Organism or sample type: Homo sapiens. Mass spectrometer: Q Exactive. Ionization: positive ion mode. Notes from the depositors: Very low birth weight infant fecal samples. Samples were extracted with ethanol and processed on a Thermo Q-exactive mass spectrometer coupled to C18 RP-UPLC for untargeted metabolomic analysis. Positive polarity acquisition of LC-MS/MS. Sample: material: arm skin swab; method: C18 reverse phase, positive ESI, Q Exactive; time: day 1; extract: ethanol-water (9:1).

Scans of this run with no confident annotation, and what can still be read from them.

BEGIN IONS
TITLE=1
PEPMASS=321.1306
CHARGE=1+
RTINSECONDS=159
59.0497 125 C3H7O+
67.0546 58 C5H7+
79.0545 102 C6H7+
81.0702 210 C6H9+
93.0700 66 C7H9+
95.0491 79 C6H7O+
95.0857 185 C7H11+
97.0650 69 C6H9O+
99.0442 102 C5H7O2+
99.0806 66 C6H11O+
105.0338 84 C7H5O+
105.0700 71 C8H9+
107.0857 98 C8H11+
109.0650 76 C7H9O+
109.1014 62 C8H13+
110.0602 179
121.1013 53 C9H13+
123.0418 232 C5H8NaO2+
123.0806 741 C8H11O+
124.0838 86
125.0966 104 C8H13O+
135.0805 57 C9H11O+
141.0910 58 C8H13O2+
149.0601 68 C9H9O2+
161.0964 53 C11H13O+
183.1018 224 C10H15O3+
303.1571 55
321.1307 999 C15H22NaO6+ (precursor)
END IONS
Likely formula C15H22O6 ([M+Na]+, ion C15H22NaO6+).

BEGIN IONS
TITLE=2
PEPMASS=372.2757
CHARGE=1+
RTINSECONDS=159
71.0494 116 C4H7O+
81.0701 115 C6H9+
95.0492 110 C6H7O+
95.0858 107 C7H11+
99.0441 468 C5H7O2+
107.0857 134 C8H11+
109.0650 131 C7H9O+
123.0803 116 C8H11O+
125.0962 231 C8H13O+
127.0754 194 C7H11O2+
133.1013 132 C10H13+
135.0805 337 C9H11O+
137.0960 155 C9H13O+
141.0912 115 C8H13O2+
143.1068 176 C8H15O2+
145.1010 136 C11H13+
147.1170 403 C11H15+
149.0600 589 C9H9O2+
153.0908 143 C9H13O2+
163.1120 105 C11H15O+
209.1532 111 C13H21O2+
215.1435 229
255.1745 150 C18H23O+
273.1849 769 C18H25O2+ loss of C2H13NO3
274.1871 138
291.1952 999 C18H27O3+ loss of C2H11NO2
292.1989 178
309.2056 173 C18H29O4+ loss of C2H9NO
END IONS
Likely formula C20H34O5 ([M+NH4]+, ion C20H38NO5+). This scan alone may not settle the call.

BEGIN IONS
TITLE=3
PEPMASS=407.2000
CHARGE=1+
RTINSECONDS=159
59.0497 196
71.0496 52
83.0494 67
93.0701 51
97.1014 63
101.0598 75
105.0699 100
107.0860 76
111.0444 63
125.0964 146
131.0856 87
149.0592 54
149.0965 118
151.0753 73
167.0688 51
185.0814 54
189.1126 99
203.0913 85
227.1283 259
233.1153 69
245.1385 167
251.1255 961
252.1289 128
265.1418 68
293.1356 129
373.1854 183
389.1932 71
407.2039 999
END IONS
By mass alone: 131.0856 C10H11+, 107.0860 C8H11+, 105.0699 C8H9+, 97.1014 C7H13+, 93.0701 C7H9+, 59.0497 C3H7O+. Ranked ion formulas (unconfirmed): C17H31N2O9+ (89% of fragment height).

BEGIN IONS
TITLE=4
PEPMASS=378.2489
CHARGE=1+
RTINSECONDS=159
55.0548 74 C4H7+
59.0497 999 C3H7O+
69.0702 58 C5H9+
71.0495 79 C4H7O+
81.0702 58 C6H9+
83.0494 78 C5H7O+
83.0857 80 C6H11+
85.0649 53 C5H9O+
93.0702 75 C7H9+
95.0857 79 C7H11+
97.1012 88 C7H13+
99.0441 97 C5H7O2+
101.0600 65 C5H9O2+
107.0856 120 C8H11+
109.0649 69 C7H9O+
109.1014 60 C8H13+
111.0805 81 C7H11O+
123.0805 56 C8H11O+
125.0962 173 C8H13O+
127.0757 60 C7H11O2+
143.0705 80 C7H11O3+
143.1067 68 C8H15O2+
149.0600 52 C9H9O2+
153.0910 51 C9H13O2+
189.1122 74 C9H17O4+
227.1277 53
245.1382 124 C12H21O5+
359.2072 71
END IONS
Likely formula C18H32O7 ([M+NH4]+, ion C18H36NO7+).

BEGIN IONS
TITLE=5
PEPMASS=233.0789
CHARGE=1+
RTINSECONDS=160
55.0548 20 C4H7+
56.9653 34
57.0340 108 C3H5O+
59.0497 35 C3H7O+
69.0702 25 C5H9+
81.0700 22 C6H9+
84.9600 18
93.0700 15 C7H9+
95.0856 39 C7H11+
97.0653 14 C6H9O+
105.0337 20 C7H5O+
107.0857 16 C8H11+
123.0806 22 C8H11O+
145.1011 9
151.0756 26 C9H11O2+ loss of C2H3NaO2
173.1330 14
175.0281 10
175.1119 18
184.0930 19
187.0281 36
192.0907 9
193.0990 23
200.0873 9
201.0959 20
202.1052 14
210.9505 9
229.0751 17
233.0787 999 C11H14NaO4+ (precursor)
END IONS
Likely formula C11H14O4 ([M+Na]+, ion C11H14NaO4+).
Chance of each structure for C11H14O4 [M+Na]+: COc1ccc(CCC(=O)O)cc1OC: 0.08 | CC12C(=O)OC(=O)C1(C)C1CCCC2O1: 0.03 | other: 0.89

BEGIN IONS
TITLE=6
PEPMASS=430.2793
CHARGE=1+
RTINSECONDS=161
71.0496 221 C4H7O+
81.0702 201 C6H9+
93.0701 268 C7H9+
95.0494 220 C6H7O+
95.0857 191 C7H11+
97.1013 243 C7H13+
99.0442 999 C5H7O2+
101.0599 167 C5H9O2+
107.0857 267 C8H11+
109.0650 536 C7H9O+
119.0860 161 C9H11+
121.1010 163 C9H13+
123.0805 372 C8H11O+
125.0599 228 C7H9O2+
125.0962 512 C8H13O+
127.0754 318 C7H11O2+
137.0965 210 C9H13O+
149.0598 162 C9H9O2+
151.0758 208 C9H11O2+
153.0915 220 C9H13O2+
155.1071 181 C9H15O2+
165.0912 484 C10H13O2+
183.1019 503 C10H15O3+
189.1122 307 C9H17O4+
209.1162 184 C12H17O3+
287.1488 224 C14H23O6+
349.2014 413 C20H29O5+ loss of C2H11NO2
367.2120 297 C20H31O6+ loss of C2H9NO
END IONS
Likely formula C22H36O7 ([M+NH4]+, ion C22H40NO7+). This scan alone may not settle the call.

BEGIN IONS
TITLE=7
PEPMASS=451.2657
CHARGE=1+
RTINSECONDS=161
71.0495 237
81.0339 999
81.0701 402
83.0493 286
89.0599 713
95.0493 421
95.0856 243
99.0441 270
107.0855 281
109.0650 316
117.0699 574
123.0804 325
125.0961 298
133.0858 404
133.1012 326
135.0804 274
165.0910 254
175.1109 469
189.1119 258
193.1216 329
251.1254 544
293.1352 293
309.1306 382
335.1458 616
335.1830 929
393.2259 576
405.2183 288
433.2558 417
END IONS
Precursor loses H2O to 433.2558. By mass alone: 133.1012 C10H13+, 117.0699 C9H9+, 107.0855 C8H11+, 95.0856 C7H11+, 89.0599 C4H9O2+, 81.0701 C6H9+. Often a marker: 89.0599 (polyethylene glycol unit); isomers are possible. Ranked ion formulas (unconfirmed): C20H39N2O9+ (96% of fragment height); C23H40NaO7+ (96% of fragment height).

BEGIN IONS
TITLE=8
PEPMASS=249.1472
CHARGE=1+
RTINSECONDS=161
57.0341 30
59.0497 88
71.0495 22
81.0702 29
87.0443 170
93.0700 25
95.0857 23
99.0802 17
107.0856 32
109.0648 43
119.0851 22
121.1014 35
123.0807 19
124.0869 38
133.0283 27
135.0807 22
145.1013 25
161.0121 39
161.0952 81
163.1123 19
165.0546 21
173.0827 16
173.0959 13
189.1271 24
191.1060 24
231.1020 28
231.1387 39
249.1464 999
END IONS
Precursor loses C2H4O2 to 189.1271. Ranked ion formulas (unconfirmed): C15H21O3+ (86% of fragment height). Under C15H21O3+: assigned ions: 231.1387 C15H19O2+, 191.1060 C12H15O2+, 189.1271 C13H17O+, 173.0959 C12H13O+, 165.0546 C9H9O3+, 163.1123 C11H15O+, 161.0952 C11H13O+, 145.1013 C11H13+, 135.0807 C9H11O+, 133.0283 C8H5O2+, 123.0807 C8H11O+, 121.1014 C9H13+, 119.0851 C9H11+, 109.0648 C7H9O+, 107.0856 C8H11+, 99.0802 C6H11O+, 95.0857 C7H11+, 93.0700 C7H9+, 87.0443 C4H7O2+, 81.0702 C6H9+, 71.0495 C4H7O+, 59.0497 C3H7O+, 57.0341 C3H5O+. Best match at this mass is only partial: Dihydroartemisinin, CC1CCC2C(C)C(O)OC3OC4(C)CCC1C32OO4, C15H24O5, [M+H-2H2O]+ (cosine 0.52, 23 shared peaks).

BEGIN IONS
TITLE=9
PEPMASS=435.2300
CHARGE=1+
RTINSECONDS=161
59.0496 37 C3H7O+
81.0700 41 C6H9+
85.0649 23 C5H9O+
89.0597 69
93.0701 40 C7H9+
95.0493 47 C6H7O+
95.0858 39 C7H11+
97.0649 39 C6H9O+
99.0442 24 C5H7O2+
107.0856 43 C8H11+
109.0648 37 C7H9O+
109.1012 40 C8H13+
111.0806 39 C7H11O+
123.0806 42 C8H11O+
125.0965 92 C8H13O+
149.0961 36 C10H13O+
157.0858 41 C8H13O3+
167.0701 38 C9H11O3+
189.1121 43
213.1120 35
231.1225 23
235.0952 24
245.1385 101
319.1533 23
335.1824 36
377.2299 63
417.2641 42
435.2336 999 C26H36KO3+ (precursor)
END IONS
The ion is C26H36KO3+. Another ion of the same compound would help confirm this.

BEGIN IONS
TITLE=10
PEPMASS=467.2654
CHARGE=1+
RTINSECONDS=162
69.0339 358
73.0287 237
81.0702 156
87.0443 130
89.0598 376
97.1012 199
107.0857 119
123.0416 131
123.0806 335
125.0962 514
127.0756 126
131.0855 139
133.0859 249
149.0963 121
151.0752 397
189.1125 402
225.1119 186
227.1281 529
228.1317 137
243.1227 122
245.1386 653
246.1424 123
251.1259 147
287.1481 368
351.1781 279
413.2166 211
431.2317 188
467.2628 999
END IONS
Ranked ion formulas (unconfirmed): C25H39O8+ (89% of fragment height). Under C25H39O8+: peaks explained: 413.2166 C21H33O8+, 351.1781 C19H27O6+, 287.1481 C14H23O6+, 245.1386 C12H21O5+, 243.1227 C12H19O5+, 227.1281 C12H19O4+, 225.1119 C12H17O4+, 189.1125 C9H17O4+, 151.0752 C9H11O2+, 149.0963 C10H13O+, 133.0859 C6H13O3+, 131.0855 C10H11+, 127.0756 C7H11O2+, 125.0962 C8H13O+, 123.0806 C8H11O+, 107.0857 C8H11+, 97.1012 C7H13+, 89.0598 C4H9O2+, 87.0443 C4H7O2+, 81.0702 C6H9+, 73.0287 C3H5O2+, 69.0339 C4H5O+.

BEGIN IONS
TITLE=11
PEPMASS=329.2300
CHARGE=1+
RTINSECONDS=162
71.0496 382 C4H7O+
81.0701 402 C6H9+
93.0700 411 C7H9+
95.0857 631 C7H11+
97.0649 298 C6H9O+
99.0442 408 C5H7O2+
105.0336 327 C7H5O+
107.0856 505 C8H11+
109.1011 306 C8H13+
121.1012 583 C9H13+
123.0805 561 C8H11O+
125.0964 486 C8H13O+
127.0753 331 C7H11O2+
127.1119 475 C8H15O+
131.0339 363 C5H7O4+
131.0854 340 C10H11+
141.0911 363 C8H13O2+
147.1170 301 C11H15+
149.0960 432 C10H13O+
155.1068 698 C9H15O2+
163.0755 768 C10H11O2+
164.0787 445
169.0865 323 C9H13O3+
189.1277 328
209.1174 999
275.2006 421 C18H27O2+ loss of 3 H2O
293.2111 353 C18H29O3+ loss of 2 H2O
295.1899 778 C17H27O4+ loss of CH6O
END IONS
Likely formula C18H32O5 ([M+H]+, ion C18H33O5+). This scan alone may not settle the call.

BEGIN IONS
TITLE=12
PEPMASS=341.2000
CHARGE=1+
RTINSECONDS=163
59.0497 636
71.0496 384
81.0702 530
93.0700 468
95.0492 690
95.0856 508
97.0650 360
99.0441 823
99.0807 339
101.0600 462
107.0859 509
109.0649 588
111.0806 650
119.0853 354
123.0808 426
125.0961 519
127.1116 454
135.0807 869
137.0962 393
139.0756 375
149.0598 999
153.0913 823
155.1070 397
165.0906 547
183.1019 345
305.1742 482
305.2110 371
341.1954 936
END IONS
By mass alone: 119.0853 C9H11+, 107.0859 C8H11+, 95.0856 C7H11+, 93.0700 C7H9+, 81.0702 C6H9+, 59.0497 C3H7O+.

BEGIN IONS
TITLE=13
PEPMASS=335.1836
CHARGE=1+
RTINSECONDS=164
59.0496 33 C3H7O+
71.0494 22 C4H7O+
79.0545 24 C6H7+
81.0703 40 C6H9+
85.0648 40 C5H9O+
93.0700 35 C7H9+
95.0492 22 C6H7O+
95.0857 52 C7H11+
99.0442 27 C5H7O2+
107.0857 55 C8H11+
109.0650 29 C7H9O+
111.0807 29 C7H11O+
119.0857 27 C9H11+
121.1013 29 C9H13+
123.0806 33 C8H11O+
123.1171 22 C9H15+
125.0962 84 C8H13O+
133.1012 32 C10H13+
135.0806 23 C9H11O+
137.0962 63 C9H13O+
143.1063 40 C8H15O2+
149.0600 36 C9H9O2+
151.1120 24 C10H15O+
197.1164 29
271.0854 109
289.0958 45
317.2110 37
335.1830 999 C17H28NaO5+ (precursor)
END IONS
Tentative composition C17H28NaO5+. This scan alone may not settle the call.

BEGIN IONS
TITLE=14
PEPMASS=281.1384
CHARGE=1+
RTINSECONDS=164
59.0497 228 C3H7O+
69.0340 118 C4H5O+
71.0495 137 C4H7O+
81.0702 127 C6H9+
95.0492 320 C6H7O+
95.0855 143 C7H11+
99.0442 148 C5H7O2+
101.0599 176 C5H9O2+
109.0649 174 C7H9O+
123.0806 157 C8H11O+
127.1118 339 C8H15O+
135.0803 155 C9H11O+
137.0599 143 C8H9O2+
147.0442 999 C9H7O2+
148.0473 112
155.1067 221 C9H15O2+
159.0808 103 C11H11O+
165.0910 188 C10H13O2+
177.0909 148 C11H13O2+
179.1063 104 C11H15O2+
183.1017 165 C10H15O3+ loss of C5H6O2
195.1017 209 C11H15O3+ loss of C4H6O2
203.1063 173 C13H15O2+ loss of C2H6O3
221.1175 621 C13H17O3+ loss of C2H4O2
245.1545 165
263.1266 160 C15H19O4+ loss of H2O
263.1642 202
281.1378 106 C15H21O5+ (precursor)
END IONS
Likely formula C15H20O5 ([M+H]+, ion C15H21O5+).
Chance of each structure for C15H20O5 [M+H]+: Phaseic acid, CC(C=CC1(O)C2(C)COC1(C)CC(=O)C2)=CC(=O)O: 0.31 | other: 0.69

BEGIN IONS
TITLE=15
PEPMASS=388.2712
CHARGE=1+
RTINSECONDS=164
74.0967 291
81.0701 252 C6H9+
83.0495 359 C5H7O+
83.0858 530 C6H11+
95.0492 302 C6H7O+
95.0856 306 C7H11+
97.0650 324 C6H9O+
99.0442 500 C5H7O2+
107.0856 379 C8H11+
109.0651 307 C7H9O+
111.0806 480 C7H11O+
121.1016 289 C9H13+
123.0806 287 C8H11O+
125.0963 637 C8H13O+
131.0857 374 C10H11+
135.0808 270 C9H11O+
141.0911 249 C8H13O2+
143.1069 248 C8H15O2+
149.0961 363 C10H13O+
153.0910 265 C9H13O2+
167.0704 364 C9H11O3+
175.0975 277 C8H15O4+
289.1797 248 C18H25O3+ loss of C2H13NO3
307.1900 472 C18H27O4+ loss of C2H11NO2
325.2022 318 C18H29O5+ loss of C2H9NO
335.2219 260 C20H31O4+ loss of 2 H2O + NH3
337.1053 999
338.1084 346
END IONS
Tentative composition C20H38NO6+. Another ion of the same compound would help confirm this.

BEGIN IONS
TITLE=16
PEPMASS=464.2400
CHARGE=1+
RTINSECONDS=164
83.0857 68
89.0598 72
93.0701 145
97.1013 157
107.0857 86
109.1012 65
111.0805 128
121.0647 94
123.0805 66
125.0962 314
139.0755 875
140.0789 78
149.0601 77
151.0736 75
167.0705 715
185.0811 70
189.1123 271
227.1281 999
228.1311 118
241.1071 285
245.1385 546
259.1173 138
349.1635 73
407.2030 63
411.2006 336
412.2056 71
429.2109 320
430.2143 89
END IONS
By mass alone: 109.1012 C8H13+, 107.0857 C8H11+, 97.1013 C7H13+, 93.0701 C7H9+, 89.0598 C4H9O2+, 83.0857 C6H11+.

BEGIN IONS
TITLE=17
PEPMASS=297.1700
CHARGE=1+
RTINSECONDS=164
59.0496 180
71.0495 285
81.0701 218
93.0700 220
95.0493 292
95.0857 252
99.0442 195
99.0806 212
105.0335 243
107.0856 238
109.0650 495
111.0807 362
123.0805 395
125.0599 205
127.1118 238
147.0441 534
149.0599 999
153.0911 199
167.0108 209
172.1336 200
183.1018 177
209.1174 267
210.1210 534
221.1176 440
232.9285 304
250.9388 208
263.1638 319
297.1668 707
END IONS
By mass alone: 107.0856 C8H11+, 95.0857 C7H11+, 93.0700 C7H9+, 81.0701 C6H9+, 59.0496 C3H7O+.

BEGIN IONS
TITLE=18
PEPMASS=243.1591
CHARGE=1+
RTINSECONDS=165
55.0548 109 C4H7+
69.0703 158 C5H9+
71.0495 563 C4H7O+
81.0701 211 C6H9+
85.0650 211 C5H9O+
93.0700 286 C7H9+
95.0856 175 C7H11+
97.0649 82 C6H9O+
99.0442 999 C5H7O2+
105.0700 127 C8H9+
107.0856 322 C8H11+
109.0649 347 C7H9O+
109.1014 142 C8H13+
121.1013 122 C9H13+
123.0805 282 C8H11O+
123.1168 211 C9H15+
131.0856 167 C10H11+
133.1013 836 C10H13+
134.1047 95
135.0806 197
139.1118 466 C9H15O+
149.0964 84 C10H13O+ loss of C3H10O3
163.1483 104 C12H19+ loss of CH4O4
173.1327 543
174.1359 87
191.1431 408
209.1538 453
227.1283 142 C12H19O4+ loss of CH4
END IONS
Likely formula C13H22O4 ([M+H]+, ion C13H23O4+).

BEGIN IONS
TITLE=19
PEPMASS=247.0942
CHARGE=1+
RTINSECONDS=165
71.0493 11
81.0702 29 C6H9+
93.0696 10
95.0492 13 C6H7O+
95.0855 17 C7H11+
107.0858 13 C8H11+
109.0650 7
109.1012 11
119.0857 15 C9H11+
123.0805 11
124.0871 289
125.0904 18
147.0802 12 C10H11O+
201.0434 14
201.1279 11
209.1195 6
226.1051 6
229.1230 7
247.0942 999 C12H16NaO4+ (precursor)
END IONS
Tentative composition C12H16NaO4+.
